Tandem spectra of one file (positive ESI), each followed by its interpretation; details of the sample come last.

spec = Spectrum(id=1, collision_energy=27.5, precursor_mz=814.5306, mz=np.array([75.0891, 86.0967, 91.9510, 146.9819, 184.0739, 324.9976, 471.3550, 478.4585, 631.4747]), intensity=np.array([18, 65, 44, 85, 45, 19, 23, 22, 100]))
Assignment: Likely formula C45H78NO8P ([M+Na]+, ion C45H78NNaO8P+). Class: Glycerophospholipids. This scan alone may not settle the call. Eluted at 7.6 min.
Peak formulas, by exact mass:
  146.9819: C2H5NaO4P+
  86.0967: C5H12N+

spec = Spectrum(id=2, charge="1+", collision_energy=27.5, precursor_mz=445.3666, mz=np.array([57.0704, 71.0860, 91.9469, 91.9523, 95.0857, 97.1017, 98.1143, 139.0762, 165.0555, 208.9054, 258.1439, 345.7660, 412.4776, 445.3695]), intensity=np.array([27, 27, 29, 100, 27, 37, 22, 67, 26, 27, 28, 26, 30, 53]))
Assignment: Tentative composition C29H49O3+. This scan alone may not settle the call. Eluted at 7.6 min.

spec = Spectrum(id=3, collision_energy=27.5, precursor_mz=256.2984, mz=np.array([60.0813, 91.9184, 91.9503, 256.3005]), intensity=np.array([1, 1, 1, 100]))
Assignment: Tentative composition C17H38N+. Eluted at 7.6 min.

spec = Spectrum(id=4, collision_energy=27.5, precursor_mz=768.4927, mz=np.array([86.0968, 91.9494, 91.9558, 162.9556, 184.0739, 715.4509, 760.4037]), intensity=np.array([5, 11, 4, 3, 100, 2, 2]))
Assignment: Tentative composition C40H76KNO8P+. Another ion of the same compound would help confirm this. Eluted at 7.6 min.
Peak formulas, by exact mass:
  86.0968: C5H12N+

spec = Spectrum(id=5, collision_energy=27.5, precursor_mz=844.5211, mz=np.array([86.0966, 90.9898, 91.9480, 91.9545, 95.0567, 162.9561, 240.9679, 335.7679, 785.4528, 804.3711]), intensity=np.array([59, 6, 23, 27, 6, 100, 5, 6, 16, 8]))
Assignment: Mass differences fit C3H9N to 785.4528. Small ions: 86.0966 C5H12N+. Eluted at 7.7 min.

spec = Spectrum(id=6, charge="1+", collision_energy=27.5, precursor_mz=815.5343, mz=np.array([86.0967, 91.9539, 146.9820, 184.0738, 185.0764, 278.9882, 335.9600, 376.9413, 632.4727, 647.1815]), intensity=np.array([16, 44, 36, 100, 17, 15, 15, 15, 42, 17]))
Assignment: Tentative composition C45H78NNaO8P+. Class: Glycerophospholipids. The selected precursor is its M+1 isotope peak. Eluted at 7.7 min.

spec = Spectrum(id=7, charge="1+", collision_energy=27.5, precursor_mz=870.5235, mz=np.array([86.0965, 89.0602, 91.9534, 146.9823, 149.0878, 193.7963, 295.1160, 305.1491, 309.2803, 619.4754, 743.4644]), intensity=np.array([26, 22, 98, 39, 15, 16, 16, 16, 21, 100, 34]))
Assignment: Small ions: 89.0602 C4H9O2+, 86.0965 C5H12N+. Eluted at 7.7 min.

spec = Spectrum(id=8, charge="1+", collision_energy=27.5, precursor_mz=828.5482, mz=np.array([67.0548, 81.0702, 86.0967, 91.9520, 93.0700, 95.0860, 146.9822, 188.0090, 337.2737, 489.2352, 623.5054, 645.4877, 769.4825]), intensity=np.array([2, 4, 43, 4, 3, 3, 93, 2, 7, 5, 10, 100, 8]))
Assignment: Likely formula C46H80NO8P ([M+Na]+, ion C46H80NNaO8P+). Eluted at 7.7 min.
Peak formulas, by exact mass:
  769.4825: C43H71NaO8P+ (C3H9N lost)
  146.9822: C2H5NaO4P+
  86.0967: C5H12N+

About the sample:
Source: Mus musculus
Instrument: Thermo Q Exactive Orbitrap
Study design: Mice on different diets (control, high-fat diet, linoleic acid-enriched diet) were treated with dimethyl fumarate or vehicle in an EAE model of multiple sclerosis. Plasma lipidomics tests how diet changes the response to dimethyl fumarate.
Treatment: vehicle
Medium: high-fat diet
Material: blood plasma
Sample metadata: chromatography: Reversed phase; Thermo Acclaim C30 (150 x 2.1mm,3um); diet: HFD
Dataset: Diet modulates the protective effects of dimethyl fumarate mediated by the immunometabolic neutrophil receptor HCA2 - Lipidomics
